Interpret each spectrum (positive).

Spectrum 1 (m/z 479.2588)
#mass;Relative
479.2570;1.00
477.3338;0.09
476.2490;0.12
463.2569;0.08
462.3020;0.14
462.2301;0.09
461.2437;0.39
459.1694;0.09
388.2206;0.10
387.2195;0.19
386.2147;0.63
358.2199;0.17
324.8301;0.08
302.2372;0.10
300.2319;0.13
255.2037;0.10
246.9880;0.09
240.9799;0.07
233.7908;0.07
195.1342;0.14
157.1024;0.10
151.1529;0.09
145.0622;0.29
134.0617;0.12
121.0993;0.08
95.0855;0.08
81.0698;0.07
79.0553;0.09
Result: Ion formula probably C25H39N2O5S+. This scan alone may not settle the call. RT 6.3 min.

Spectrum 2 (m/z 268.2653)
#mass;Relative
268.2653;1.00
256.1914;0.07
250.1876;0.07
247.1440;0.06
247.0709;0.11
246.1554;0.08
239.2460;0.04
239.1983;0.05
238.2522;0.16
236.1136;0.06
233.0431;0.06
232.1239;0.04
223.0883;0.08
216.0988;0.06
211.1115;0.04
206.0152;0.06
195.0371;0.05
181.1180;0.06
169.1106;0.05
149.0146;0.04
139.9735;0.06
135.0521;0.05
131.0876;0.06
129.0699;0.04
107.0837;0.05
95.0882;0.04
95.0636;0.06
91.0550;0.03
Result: No confident match or formula. RT 6.5 min.

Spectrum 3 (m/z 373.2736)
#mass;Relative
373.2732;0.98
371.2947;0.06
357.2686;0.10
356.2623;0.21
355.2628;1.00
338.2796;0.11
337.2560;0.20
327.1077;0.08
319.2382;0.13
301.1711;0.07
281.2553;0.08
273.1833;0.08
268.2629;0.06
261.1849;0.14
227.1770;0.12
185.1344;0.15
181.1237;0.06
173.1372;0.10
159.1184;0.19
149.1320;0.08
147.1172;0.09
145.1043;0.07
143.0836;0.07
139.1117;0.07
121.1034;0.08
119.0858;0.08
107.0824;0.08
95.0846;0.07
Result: Ion formula C24H37O3+; adduct and structure open. RT 6.5 min.

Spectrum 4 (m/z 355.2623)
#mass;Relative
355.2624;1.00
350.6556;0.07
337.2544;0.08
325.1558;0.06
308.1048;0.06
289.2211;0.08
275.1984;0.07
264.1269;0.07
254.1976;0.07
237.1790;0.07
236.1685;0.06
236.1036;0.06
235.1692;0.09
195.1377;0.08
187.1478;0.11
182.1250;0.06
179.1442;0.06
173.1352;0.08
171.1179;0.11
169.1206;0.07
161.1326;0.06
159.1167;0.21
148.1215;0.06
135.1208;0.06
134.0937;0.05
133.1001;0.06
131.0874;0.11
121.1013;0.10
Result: Ion formula probably C24H35O2+. This scan alone may not settle the call. RT 6.5 min.

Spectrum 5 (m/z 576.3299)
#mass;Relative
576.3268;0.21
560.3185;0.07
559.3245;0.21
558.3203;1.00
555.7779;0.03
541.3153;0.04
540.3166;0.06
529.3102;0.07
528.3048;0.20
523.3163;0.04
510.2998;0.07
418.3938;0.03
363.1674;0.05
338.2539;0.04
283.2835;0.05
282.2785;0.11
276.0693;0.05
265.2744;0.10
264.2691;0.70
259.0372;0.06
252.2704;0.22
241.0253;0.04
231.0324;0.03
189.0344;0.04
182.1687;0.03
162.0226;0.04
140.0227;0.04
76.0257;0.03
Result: Ion formula probably C28H51NO9P+. This spectrum alone may not be enough to confirm it. Confidence 0.62. RT 6.5 min.
Fragment ions: m/z 259.0372 C10H12O6P+; m/z 264.2691 C18H34N+; m/z 338.2539 C16H36NO6+; m/z 510.2998 C27H45NO6P+; m/z 558.3203 C28H49NO8P+; m/z 576.3268 precursor

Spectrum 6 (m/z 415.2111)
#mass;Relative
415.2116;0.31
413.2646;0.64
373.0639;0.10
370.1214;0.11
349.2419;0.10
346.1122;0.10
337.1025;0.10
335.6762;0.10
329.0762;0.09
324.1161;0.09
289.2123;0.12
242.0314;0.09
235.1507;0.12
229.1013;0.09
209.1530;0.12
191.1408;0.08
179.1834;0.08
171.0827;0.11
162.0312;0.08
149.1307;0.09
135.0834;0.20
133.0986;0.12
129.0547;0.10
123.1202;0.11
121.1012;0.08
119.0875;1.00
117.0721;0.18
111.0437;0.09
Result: Ion formula C24H31O6+; adduct and structure open. This scan alone may not settle the call. Some main peaks are unassigned, so the spectrum may be mixed. RT 6.5 min.

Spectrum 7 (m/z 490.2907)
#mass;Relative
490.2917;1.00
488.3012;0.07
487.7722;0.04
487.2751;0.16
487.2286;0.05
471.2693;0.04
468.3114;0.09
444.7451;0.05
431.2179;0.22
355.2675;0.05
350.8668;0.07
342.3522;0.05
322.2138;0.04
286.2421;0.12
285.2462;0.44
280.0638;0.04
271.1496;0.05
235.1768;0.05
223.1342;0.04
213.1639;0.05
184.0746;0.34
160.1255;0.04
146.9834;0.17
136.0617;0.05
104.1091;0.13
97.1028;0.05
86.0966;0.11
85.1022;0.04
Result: Probably LPC 14:0, C22H46NO7P, as [M+Na]+. Confidence 0.74. RT 6.5 min.
Fragment ions: m/z 85.1022 C6H13+; m/z 86.0966 C5H12N+; m/z 136.0617 C4H10NO4+; m/z 213.1639 C16H21+; m/z 223.1342 C13H19O3+; m/z 285.2462 C20H31N+•; m/z 431.2179 C19H37NaO7P+; m/z 490.2917 precursor

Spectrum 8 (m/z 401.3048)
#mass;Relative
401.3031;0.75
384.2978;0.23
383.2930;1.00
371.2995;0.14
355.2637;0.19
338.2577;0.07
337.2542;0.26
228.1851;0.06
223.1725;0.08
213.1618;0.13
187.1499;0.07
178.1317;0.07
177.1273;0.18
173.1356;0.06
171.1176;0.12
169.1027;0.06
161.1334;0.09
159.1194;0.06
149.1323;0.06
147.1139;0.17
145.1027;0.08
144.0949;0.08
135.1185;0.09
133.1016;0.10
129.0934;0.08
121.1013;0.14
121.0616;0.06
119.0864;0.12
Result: Precursor loses C2H6O to 355.2637. Small ions: 171.1176 C13H15+, 161.1334 C12H17+, 133.1016 C10H13+, 121.1013 C9H13+, 119.0864 C9H11+. RT 6.5 min.

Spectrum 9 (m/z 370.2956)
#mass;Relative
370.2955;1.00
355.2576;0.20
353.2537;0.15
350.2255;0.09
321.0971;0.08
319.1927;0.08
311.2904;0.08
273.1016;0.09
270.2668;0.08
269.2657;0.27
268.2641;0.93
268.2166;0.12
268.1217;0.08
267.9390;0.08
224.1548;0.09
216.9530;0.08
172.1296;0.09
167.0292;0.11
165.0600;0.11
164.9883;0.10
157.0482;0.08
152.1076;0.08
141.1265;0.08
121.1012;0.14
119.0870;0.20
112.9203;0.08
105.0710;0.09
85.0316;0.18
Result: Ion formula C21H40NO4+; adduct and structure open. RT 6.6 min.

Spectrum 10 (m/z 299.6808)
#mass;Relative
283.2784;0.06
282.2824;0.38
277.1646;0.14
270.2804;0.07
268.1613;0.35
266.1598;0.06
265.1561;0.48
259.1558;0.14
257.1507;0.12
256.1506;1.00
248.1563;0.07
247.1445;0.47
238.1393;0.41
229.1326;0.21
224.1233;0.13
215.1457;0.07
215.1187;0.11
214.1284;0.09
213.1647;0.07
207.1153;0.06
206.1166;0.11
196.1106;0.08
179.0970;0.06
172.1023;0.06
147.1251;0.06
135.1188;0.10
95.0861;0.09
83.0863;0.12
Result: Small ions: 95.0861 C7H11+, 83.0863 C6H11+. RT 6.6 min.

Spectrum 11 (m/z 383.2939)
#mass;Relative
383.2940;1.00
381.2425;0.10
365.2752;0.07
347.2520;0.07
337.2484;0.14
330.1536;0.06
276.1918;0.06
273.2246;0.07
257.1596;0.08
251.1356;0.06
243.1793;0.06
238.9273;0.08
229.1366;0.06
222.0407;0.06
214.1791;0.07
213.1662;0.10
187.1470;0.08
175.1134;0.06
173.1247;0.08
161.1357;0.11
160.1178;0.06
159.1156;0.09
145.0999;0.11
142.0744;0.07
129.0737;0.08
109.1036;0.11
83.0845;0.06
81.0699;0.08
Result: Ion formula probably C26H39O2+. This scan alone may not settle the call. RT 6.6 min.

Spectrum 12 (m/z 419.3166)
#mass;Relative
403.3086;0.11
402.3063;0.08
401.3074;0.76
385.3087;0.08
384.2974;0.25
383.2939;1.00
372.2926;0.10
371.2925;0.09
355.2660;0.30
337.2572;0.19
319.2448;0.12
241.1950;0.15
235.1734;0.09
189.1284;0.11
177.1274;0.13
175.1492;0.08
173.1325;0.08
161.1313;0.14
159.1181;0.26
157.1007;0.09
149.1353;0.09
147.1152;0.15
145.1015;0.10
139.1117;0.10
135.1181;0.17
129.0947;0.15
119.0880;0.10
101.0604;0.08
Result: Ion C26H43O4+, likely [M+H]+ of C26H42O4; structure open. RT 6.6 min.

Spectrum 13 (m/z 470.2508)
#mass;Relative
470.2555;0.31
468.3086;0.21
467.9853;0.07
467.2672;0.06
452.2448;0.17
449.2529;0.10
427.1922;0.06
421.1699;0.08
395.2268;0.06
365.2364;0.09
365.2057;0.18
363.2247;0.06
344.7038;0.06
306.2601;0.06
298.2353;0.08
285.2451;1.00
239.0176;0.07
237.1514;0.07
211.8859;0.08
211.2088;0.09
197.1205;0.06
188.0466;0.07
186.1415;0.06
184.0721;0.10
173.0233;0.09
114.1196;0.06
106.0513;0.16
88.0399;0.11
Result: Ion formula probably C20H41NO9P+. RT 6.6 min.

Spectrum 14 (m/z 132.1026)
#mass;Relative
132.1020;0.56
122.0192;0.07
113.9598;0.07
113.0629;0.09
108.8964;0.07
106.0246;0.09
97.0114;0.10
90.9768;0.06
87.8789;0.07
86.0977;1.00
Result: Ion formula probably C6H14NO2+. This scan alone may not settle the call. Confidence 0.60. RT 6.6 min.
Fragment ions: m/z 86.0977 C5H12N+; m/z 132.1020 precursor
Possible structures for C6H13NO2 [M+H]+ (probability): Leucine, CC(C)CC(N)C(=O)O 32%; Isoleucine, CCC(C)C(N)C(=O)O 3%; not listed 65%

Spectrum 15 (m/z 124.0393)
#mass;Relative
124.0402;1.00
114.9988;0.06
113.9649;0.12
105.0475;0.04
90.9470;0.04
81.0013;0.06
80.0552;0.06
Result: Ion formula probably C6H6NO2+. RT 6.7 min.

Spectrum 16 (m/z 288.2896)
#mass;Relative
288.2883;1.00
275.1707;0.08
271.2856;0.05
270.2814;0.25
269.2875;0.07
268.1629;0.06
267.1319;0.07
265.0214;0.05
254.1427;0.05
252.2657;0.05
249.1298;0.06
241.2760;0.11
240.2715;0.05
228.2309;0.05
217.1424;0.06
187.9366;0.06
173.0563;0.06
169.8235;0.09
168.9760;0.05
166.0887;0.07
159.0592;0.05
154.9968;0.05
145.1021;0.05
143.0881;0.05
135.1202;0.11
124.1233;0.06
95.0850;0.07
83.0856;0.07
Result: Small ions: 83.0856 C6H11+. RT 6.7 min.

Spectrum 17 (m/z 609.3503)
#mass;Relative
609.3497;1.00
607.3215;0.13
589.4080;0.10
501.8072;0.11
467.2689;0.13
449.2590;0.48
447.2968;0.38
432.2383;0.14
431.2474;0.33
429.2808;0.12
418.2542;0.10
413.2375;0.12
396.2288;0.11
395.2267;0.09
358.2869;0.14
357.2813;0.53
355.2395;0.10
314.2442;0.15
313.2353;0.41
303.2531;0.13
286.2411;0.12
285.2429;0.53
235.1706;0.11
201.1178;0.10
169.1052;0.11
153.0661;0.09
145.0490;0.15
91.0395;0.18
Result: Small ions: 153.0661 C7H9N2O2+, 91.0395 C3H7O3+. RT 6.7 min.

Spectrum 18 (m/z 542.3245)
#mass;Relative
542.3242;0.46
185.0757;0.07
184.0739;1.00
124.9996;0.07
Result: Ion formula C28H49NO7P+; adduct and structure open. Likely class: Glycerophospholipids. Confidence 1.00. RT 6.8 min.
Fragment ions: m/z 124.9996 C2H6O4P+; m/z 184.0739 C5H15NO4P+; m/z 542.3242 precursor

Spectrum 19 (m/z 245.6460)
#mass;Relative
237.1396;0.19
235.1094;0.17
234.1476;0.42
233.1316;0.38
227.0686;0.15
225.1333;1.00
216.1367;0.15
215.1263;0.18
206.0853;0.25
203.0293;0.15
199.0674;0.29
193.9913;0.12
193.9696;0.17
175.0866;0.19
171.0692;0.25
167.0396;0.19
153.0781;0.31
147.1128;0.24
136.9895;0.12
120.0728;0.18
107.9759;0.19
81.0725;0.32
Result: Not annotated. RT 6.8 min.

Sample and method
Organism: Mus musculus
Mass spectrometer: maXis
Preparation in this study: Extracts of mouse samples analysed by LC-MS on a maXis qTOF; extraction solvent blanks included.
Sample: model: MUP-uPA; genotype: wild type
Project: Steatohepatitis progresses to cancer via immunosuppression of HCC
